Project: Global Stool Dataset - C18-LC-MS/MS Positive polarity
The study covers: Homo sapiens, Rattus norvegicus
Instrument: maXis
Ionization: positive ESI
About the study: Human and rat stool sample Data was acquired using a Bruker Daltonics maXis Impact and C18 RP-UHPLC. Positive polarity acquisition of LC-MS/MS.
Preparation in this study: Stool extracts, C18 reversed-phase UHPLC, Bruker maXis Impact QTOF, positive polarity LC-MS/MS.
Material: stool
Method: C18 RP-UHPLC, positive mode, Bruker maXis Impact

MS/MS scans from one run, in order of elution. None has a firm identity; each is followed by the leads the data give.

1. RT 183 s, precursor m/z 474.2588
strong (>30%): 222.1118 [C12H16NO3+] 474.2594 [C25H36N3O6+ precursor]
medium (5-30%): 120.0799 [C8H10N+] 123.0442 [C7H7O2+] 136.0742 [C8H10NO+] 165.0538 [C9H9O3+] 223.1154 236.1283 [C13H18NO3+] 293.1849 [C16H25N2O3+] 457.2376
weak (<5%): 110.0699 [C5H8N3+] 147.1116 [C6H15N2O2+] 272.1609
Best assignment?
Tentatively Di-dihydrocaffeoyl spermidine, O=C(CCc1ccc(O)c(O)c1)NCCCCNCCCNC(=O)CCc1ccc(O)c(O)c1 or a related isomer (C25H35N3O6, [M+H]+). A better scan would help confirm this.
Candidates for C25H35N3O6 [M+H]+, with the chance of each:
  Di-dihydrocaffeoyl spermidine, O=C(CCc1ccc(O)c(O)c1)NCCCCNCCCNC(=O)CCc1ccc(O)c(O)c1 16%
  something else 84%

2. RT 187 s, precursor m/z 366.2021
strong (>30%): 136.0753 [C8H10NO+]
medium (5-30%): 119.0475 129.1018 [C6H13N2O+] 130.0864 [C6H12NO2+] 137.0796 143.1169 [C7H15N2O+] 147.1103 171.1134 [C8H15N2O2+] 173.1280 [C8H17N2O2+] 175.1193 199.0655 201.1214 [C9H17N2O3+] 204.1345 [C8H18N3O3+] 207.1115 [C11H15N2O2+]
Identity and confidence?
C18H28N3O5+; most likely C18H27N3O5 as [M+H]+. No structure assigned.
Candidates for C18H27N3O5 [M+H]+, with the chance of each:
  Tyr-Ala-Leu, CC(C)CC(NC(=O)C(C)NC(=O)C(N)Cc1ccc(O)cc1)C(=O)O 12%
  Ala-Tyr-Leu, CC(C)CC(NC(=O)C(Cc1ccc(O)cc1)NC(=O)C(C)N)C(=O)O 7%
  Ala-Tyr-Ile, CCC(C)C(NC(=O)C(Cc1ccc(O)cc1)NC(=O)C(C)N)C(=O)O 4%
  Tyr-Ala-Ile, CCC(C)C(NC(=O)C(C)NC(=O)C(N)Cc1ccc(O)cc1)C(=O)O 4%
  Tyr-Leu-Ala, CC(C)CC(NC(=O)C(N)Cc1ccc(O)cc1)C(=O)NC(C)C(=O)O 3%
  something else 70%

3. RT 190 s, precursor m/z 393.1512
strong (>30%): 110.0695 [C5H8N3+] 120.0802 [C8H10N+] 136.0743 [C8H10NO+] 185.1633 216.0871 240.0871 300.1078 [C14H14N5O3+ (loss of C2H7NO3)]
medium (5-30%): 129.1003 159.0932 187.1072 [C8H15N2O3+] 228.1361 229.1219 246.1007 301.1069
Which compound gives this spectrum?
Tentative composition C16H21N6O6+. A better scan would help confirm this.
Candidates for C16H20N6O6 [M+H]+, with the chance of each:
  COC(=O)NC(C(=O)OC)C(O)Cc1c(C)nc2n(C)c3nc[nH]c3c(=O)n12 25%
  something else 75%

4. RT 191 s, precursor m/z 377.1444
strong (>30%): 243.0875 377.1448 [C17H21N4O6+ precursor]
medium (5-30%): 120.0813 [C8H10N+] 136.0743 [C8H10NO+] 141.1005 [C7H13N2O+] 166.0885 172.0861 [C10H10N3+] 176.1033 [C6H14N3O3+] 186.1225 [C8H16N3O2+] 201.1231 [C9H17N2O3+] 215.1369 233.1632 [C14H21N2O+] 244.0896 359.1344 [C17H19N4O5+ (loss of H2O)]
What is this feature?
[M+H]+ of C17H20N4O6, probably Riboflavin, Cc1cc2nc3c(=O)[nH]c(=O)nc-3n(CC(O)C(O)C(O)CO)c2cc1C. Class: Pteridines and derivatives.
Candidates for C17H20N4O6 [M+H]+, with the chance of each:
  Riboflavin, Cc1cc2nc3c(=O)[nH]c(=O)nc-3n(CC(O)C(O)C(O)CO)c2cc1C 77%
  Cc1cc2nc(-c3nnco3)c(=O)n(CC(O)C(O)C(O)CO)c2cc1C 5%
  Cc1cc2nc3[nH]c(=O)n(CC(O)C(O)C(O)CO)c(=O)c3nc2cc1C 5%
  Cc1cccc2c1nc1c(=O)n(C)c(=O)nc-1n2CC(O)C(O)C(O)CO 5%
  something else 8%

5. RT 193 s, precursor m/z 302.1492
strong (>30%): 132.0802 [C9H10N+] 159.0916 [C10H11N2+]
medium (5-30%): 114.0561 [C5H8NO2+] 116.0697 [C5H10NO2+] 117.0576 129.1038 130.0647 [C9H8N+] 142.0648 [C10H8N+] 143.1168 [C7H15N2O+] 144.0797 [C10H10N+] 160.0760 [C10H10NO+] 160.0961 170.0595 [C11H8NO+] 285.1210 [C16H17N2O3+ (loss of NH3)]
Identity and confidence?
[M+H]+ of C16H19N3O3; probably trp-pro, NC(Cc1c[nH]c2ccccc12)C(=O)N1CCCC1C(=O)O or a near isomer. Class: Carboxylic acids and derivatives.
Candidates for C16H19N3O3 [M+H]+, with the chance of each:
  trp-pro, NC(Cc1c[nH]c2ccccc12)C(=O)N1CCCC1C(=O)O 80%
  something else 20%

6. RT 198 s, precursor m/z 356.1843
strong (>30%): 120.0807 [C8H10N+] 141.1004 155.1174 200.1397 285.1091 [C17H17O4+ (loss of C4H9N)] 296.1041 356.1819 [C21H26NO4+ precursor]
medium (5-30%): 102.0558 [C4H8NO2+] 150.0512 183.1116 224.0830 257.1214 279.1031 [C18H15O3+ (loss of C3H11NO)] 280.1094
Which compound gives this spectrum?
Tentative composition C21H26NO4+. A better scan would help confirm this.

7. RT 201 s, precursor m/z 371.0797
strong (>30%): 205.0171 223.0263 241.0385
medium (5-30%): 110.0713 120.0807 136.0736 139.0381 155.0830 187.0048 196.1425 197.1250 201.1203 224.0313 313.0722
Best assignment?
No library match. Formula: undetermined. By mass alone: 120.0807 C8H10N+.

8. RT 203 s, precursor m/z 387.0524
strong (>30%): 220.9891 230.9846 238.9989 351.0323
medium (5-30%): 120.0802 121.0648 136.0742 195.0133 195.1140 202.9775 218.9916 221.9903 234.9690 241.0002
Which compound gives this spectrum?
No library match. Formula candidates: C11H19N2O9S2+ (97% of fragment height). Mass differences fit 2 H2O to 351.0323.

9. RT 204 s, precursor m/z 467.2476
strong (>30%): 120.0805 [C8H10N+] 176.1067 [C11H14NO+] 187.1430 [C9H19N2O2+] 221.1272 [C12H17N2O2+] 231.1106 249.1216 [C13H17N2O3+]
medium (5-30%): 121.0858 129.1047 147.1112 [C6H15N2O2+] 188.1422 [C13H18N+] 201.1237 [C9H17N2O3+] 215.1399 [C10H19N2O3+] 219.1316 [C9H19N2O4+] 223.0295
What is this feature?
C22H35N4O7+; most likely C22H34N4O7 as [M+H]+. No structure assigned. Class: Polypeptides.
Candidates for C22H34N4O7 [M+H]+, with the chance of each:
  CC(C)CC(NC(=O)C(NC(=O)C(N)Cc1ccccc1)C(C)O)C(=O)NC(CO)C(=O)O (in silico) 6%
  CCC(C)C(NC(=O)C(NC(=O)C(N)Cc1ccccc1)C(C)O)C(=O)NC(CO)C(=O)O (in silico) 4%
  something else 90%

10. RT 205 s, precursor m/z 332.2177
strong (>30%): 173.1264 [C8H17N2O2+]
medium (5-30%): 107.0504 [C7H7O+] 110.0710 [C5H8N3+] 120.0810 [C8H10N+] 121.0646 [C8H9O+] 128.1067 [C7H14NO+] 135.0498 137.0706 [C7H9N2O+] 149.0602 [C9H9O2+] 163.0847 [C9H11N2O+] 169.1329 [C9H17N2O+] 174.1307 191.1173 197.0731
Identity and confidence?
C15H30N3O5+; most likely C15H29N3O5 as [M+H]+. No structure assigned. Class: Carboxylic acids and derivatives. A better scan would help confirm this.

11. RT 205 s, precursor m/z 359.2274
strong (>30%): 110.0710 [C5H8N3+] 116.0700 [C5H10NO2+] 120.0798 [C8H10N+] 132.1018 [C6H14NO2+] 141.1022 [C7H13N2O+] 155.1175 [C8H15N2O+] 166.0853 [C9H12NO2+] 183.1118 [C9H15N2O2+] 200.1385 [C9H18N3O2+] 201.1247 229.1183 [C10H17N2O4+]
medium (5-30%): 138.0924 [C8H12NO+] 259.1077 357.1810
Identity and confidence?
Tentatively Asn-Ile-Leu, CCC(C)C(NC(=O)C(N)CC(N)=O)C(=O)NC(CC(C)C)C(=O)O or a related isomer (C16H30N4O5, [M+H]+). A better scan would help confirm this.

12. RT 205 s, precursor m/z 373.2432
strong (>30%): 196.1438 [C10H18N3O+] 197.1285 [C10H17N2O2+] 215.1374 [C10H19N2O3+]
medium (5-30%): 120.0803 [C8H10N+] 129.0643 [C5H9N2O2+] 132.1026 [C6H14NO2+] 152.1062 [C9H14NO+] 169.1340 [C9H17N2O+] 170.1176 [C9H16NO2+] 214.1544 [C10H20N3O2+] 216.1418 242.1500 [C11H20N3O3+] 243.1364 245.1842 [C12H25N2O3+]
Which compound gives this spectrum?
Tentatively Gln-Ile-Leu, CCC(C)C(NC(=O)C(N)CCC(N)=O)C(=O)NC(CC(C)C)C(=O)O or a related isomer (C17H32N4O5, [M+H]+).

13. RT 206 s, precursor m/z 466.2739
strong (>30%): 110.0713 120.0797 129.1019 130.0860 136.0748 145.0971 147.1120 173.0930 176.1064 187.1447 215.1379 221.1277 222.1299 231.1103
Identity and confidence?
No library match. Formula candidates: C24H40N3O4S+ (96% of fragment height).

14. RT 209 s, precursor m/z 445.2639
strong (>30%): 187.1073 [C8H15N2O3+]
medium (5-30%): 110.0712 [C5H8N3+] 120.0814 [C8H10N+] 129.1027 [C6H13N2O+] 136.0751 [C8H10NO+] 170.0811 [C8H12NO3+] 186.1208 187.1392 201.1225 [C9H17N2O3+] 203.0641 [C7H11N2O5+] 215.1046 231.1689 [C11H23N2O3+] 265.1286 [C11H21O7+] 323.1826
Which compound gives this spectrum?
C20H37N4O7+; most likely C20H36N4O7 as [M+H]+. No structure assigned. Class: Polypeptides. A better scan would help confirm this.
Candidates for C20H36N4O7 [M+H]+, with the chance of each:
  CC(C)CC(NC(=O)C(NC(=O)C(N)CC(=O)O)C(C)C)C(=O)NC(C(=O)O)C(C)C (in silico) 15%
  CCC(C)C(NC(=O)C(NC(=O)C(N)CC(=O)O)C(C)C)C(=O)NC(C(=O)O)C(C)C (in silico) 4%
  something else 81%

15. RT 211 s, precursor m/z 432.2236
strong (>30%): 110.0719 [C5H8N3+] 117.1041 120.0797 [C8H10N+] 129.1016 [C6H13N2O+] 130.0651 [C9H8N+] 136.0759 [C8H10NO+] 173.1269 [C8H17N2O2+] 188.0699 [C11H10NO2+] 194.0800 [C10H12NO3+] 201.1217 [C9H17N2O3+] 228.1343 [C10H18N3O3+] 315.1435 [C16H19N4O3+]
medium (5-30%): 159.0901 [C10H11N2+] 270.1244
Identity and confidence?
Tentative composition C21H30N5O5+. A better scan would help confirm this.

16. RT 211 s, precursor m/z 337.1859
strong (>30%): 175.0388 [C10H7O3+] 207.0644 [C11H11O4+]
medium (5-30%): 114.1053 119.0469 120.0811 [C8H10N+] 129.1021 [C6H13N2O+] 136.0774 147.0437 [C9H7O2+] 160.0131 176.0421 179.0693 [C10H11O3+] 208.0665 278.1334 337.1834 [C16H25N4O4+ precursor]
Annotation?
Tentatively Sinapoylagmatine, COc1cc(C=CC(=O)NCCCCN=C(N)N)cc(OC)c1O (C16H24N4O4, [M+H]+). Class: Cinnamic acids and derivatives.
Candidates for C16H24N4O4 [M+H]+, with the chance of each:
  Sinapoylagmatine, COc1cc(C=CC(=O)NCCCCN=C(N)N)cc(OC)c1O 61%
  something else 39%

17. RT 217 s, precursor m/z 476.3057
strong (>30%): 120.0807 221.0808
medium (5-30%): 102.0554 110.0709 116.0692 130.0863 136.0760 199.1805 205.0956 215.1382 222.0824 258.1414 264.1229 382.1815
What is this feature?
Tentative composition C20H46NO11+. A better scan would help confirm this.

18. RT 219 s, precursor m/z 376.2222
strong (>30%): 116.0706 [C5H10NO2+] 120.0806 [C8H10N+] 233.1652 [C14H21N2O+]
medium (5-30%): 136.0741 [C8H10NO+] 143.1189 [C7H15N2O+] 168.0770 [C7H10N3O2+] 197.1274 [C10H17N2O2+] 215.1394 [C10H19N2O3+] 243.1338 [C11H19N2O4+] 252.1385 [C17H18NO+] 258.1340 272.1302 287.1533 [C20H19N2+ (loss of H11NO4)] 315.1711 [C18H23N2O3+ (loss of C2H7NO)]
Identity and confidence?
Tentative composition C20H30N3O4+. This spectrum alone may not be enough to confirm it.

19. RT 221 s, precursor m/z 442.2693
strong (>30%): 206.1177 [C12H16NO2+]
medium (5-30%): 107.0495 [C7H7O+] 120.0794 [C8H10N+] 143.1183 [C7H15N2O+] 171.1115 [C8H15N2O2+] 201.0888 205.1324 [C12H17N2O+] 207.1181 215.1371 [C10H19N2O3+] 220.1325 [C13H18NO2+] 242.1505 276.2052 [C16H26N3O+] 277.1909 [C16H25N2O2+] 442.2684 [C25H36N3O4+ precursor]
What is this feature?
C25H36N3O4+; most likely C25H35N3O4 as [M+H]+. No structure assigned. Class: Phenols.
Candidates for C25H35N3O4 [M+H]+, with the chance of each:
  O=C(CCc1ccc(O)cc1)NCCCCNCCCNC(=O)CCc1ccc(O)cc1 (in silico) 9%
  NCCCCN(CCCNC(=O)CCc1ccc(O)cc1)C(=O)CCc1ccc(O)cc1 (in silico) 8%
  something else 83%

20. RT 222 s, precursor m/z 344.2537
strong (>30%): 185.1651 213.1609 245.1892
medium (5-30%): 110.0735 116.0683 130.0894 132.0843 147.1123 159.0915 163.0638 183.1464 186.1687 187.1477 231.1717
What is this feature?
Tentative composition C17H34N3O4+. A better scan would help confirm this. Some main peaks are unassigned, so the spectrum may be mixed.

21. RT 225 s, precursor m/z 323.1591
strong (>30%): 136.0756 [C8H10NO+] 164.0705 [C9H10NO2+]
medium (5-30%): 120.0809 [C8H10N+] 124.0752 [C7H10NO+] 165.0735 182.0808 [C9H12NO3+]
weak (<5%): 110.0685
Annotation?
Tentative composition C16H23N2O5+.

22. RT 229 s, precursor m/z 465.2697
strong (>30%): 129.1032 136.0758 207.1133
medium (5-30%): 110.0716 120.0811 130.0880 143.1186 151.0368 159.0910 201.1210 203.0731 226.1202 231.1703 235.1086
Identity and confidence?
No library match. Formula: undetermined. By mass alone: 129.1032 C6H13N2O+, 120.0811 C8H10N+.

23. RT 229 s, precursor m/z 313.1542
strong (>30%): 120.0809 [C8H10N+]
medium (5-30%): 103.0549 [C8H7+] 121.0835 130.0672 150.0926 [C9H12NO+] 166.0594 166.0853 [C9H12NO2+] 175.1152 178.0623 186.0919 [C12H12NO+] 188.0713 [C11H10NO2+] 214.1212 [C14H16NO+ (loss of C4H5NO2)] 234.0964 247.0790
What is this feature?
C18H21N2O3+; most likely C18H20N2O3 as [M+H]+. No structure assigned.
Candidates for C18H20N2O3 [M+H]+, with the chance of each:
  Phe-Phe, NC(Cc1ccccc1)C(=O)NC(Cc1ccccc1)C(=O)O 38%
  Cc1ccc(NC(=O)NC(Cc2ccccc2)C(=O)O)cc1C 10%
  something else 52%

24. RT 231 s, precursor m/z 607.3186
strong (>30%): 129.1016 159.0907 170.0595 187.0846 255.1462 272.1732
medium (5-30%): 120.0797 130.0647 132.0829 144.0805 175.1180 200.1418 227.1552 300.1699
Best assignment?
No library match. Formula: undetermined.

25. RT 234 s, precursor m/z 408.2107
strong (>30%): 120.0802 [C8H10N+] 186.0897 [C12H12NO+] 249.1229 [C13H17N2O3+]
medium (5-30%): 110.0704 [C5H8N3+] 121.0845 130.0642 [C9H8N+] 132.1009 [C6H14NO2+] 136.0730 152.1047 156.0744 158.0927 [C6H12N3O2+] 204.1019 [C12H14NO2+] 231.1126 [C13H15N2O2+] 292.2004 [C16H26N3O2+]
Annotation?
Tentatively Glu-Leu-Phe, CC(C)CC(NC(=O)C(N)CCC(=O)O)C(=O)NC(Cc1ccccc1)C(=O)O or a related isomer (C20H29N3O6, [M+H]+). Class: Polypeptides. A better scan would help confirm this.
Candidates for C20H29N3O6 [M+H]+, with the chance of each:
  Glu-Leu-Phe, CC(C)CC(NC(=O)C(N)CCC(=O)O)C(=O)NC(Cc1ccccc1)C(=O)O 22%
  something else 78%

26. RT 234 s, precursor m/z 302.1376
strong (>30%): 121.0648 [C8H9O+] 123.0439 [C7H7O2+]
medium (5-30%): 93.0698 [C7H9+] 103.0545 [C8H7+] 110.0714 122.0673 124.0750 [C7H10NO+] 137.0620 152.0634 160.9904 180.1017 [C10H14NO2+] 210.0961 213.1107 [C11H17O4+ (loss of C6H3N)] 233.0959
What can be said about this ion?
C17H20NO4+; most likely C17H19NO4 as [M+H]+. No structure assigned.
Candidates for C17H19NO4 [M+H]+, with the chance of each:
  Dihydro-N-Caffeoyltyramine, O=C(CCc1ccc(O)c(O)c1)NCCc1ccc(O)cc1 39%
  O=C(C=CC1C=CC(O)=C(O)C1)NCCc1ccc(O)cc1 4%
  something else 57%

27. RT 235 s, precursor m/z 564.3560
strong (>30%): 120.0815 129.1023 133.0854 [C6H13O3+] 136.0748 143.1171 147.1130 171.1452 173.1285 175.1152 177.1106 [C8H17O4+] 187.1425 221.1366 [C10H21O5+]
medium (5-30%): 131.0703 [C6H11O3+] 316.1493
Best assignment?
Composition C24H54NO13+; not identified further. A better scan would help confirm this.

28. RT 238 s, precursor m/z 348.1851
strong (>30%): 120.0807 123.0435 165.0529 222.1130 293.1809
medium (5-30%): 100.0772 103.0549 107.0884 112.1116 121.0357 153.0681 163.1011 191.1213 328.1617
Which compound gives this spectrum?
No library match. Formula: undetermined. By mass alone: 120.0807 C8H10N+, 112.1116 C7H14N+.

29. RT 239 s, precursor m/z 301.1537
strong (>30%): 120.0802 [C8H10N+] 180.1013 [C10H14NO2+]
medium (5-30%): 103.0521 105.0693 [C8H9+] 110.0696 121.0656 [C8H9O+] 121.0888 123.0431 [C7H7O2+] 129.1023 [C6H13N2O+] 132.0791 [C9H10N+] 170.0610 [C11H8NO+] 191.1169 [C11H15N2O+] 200.0775 267.1038
Identity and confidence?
C17H21N2O3+; most likely C17H20N2O3 as [M+H]+. No structure assigned. A better scan would help confirm this.
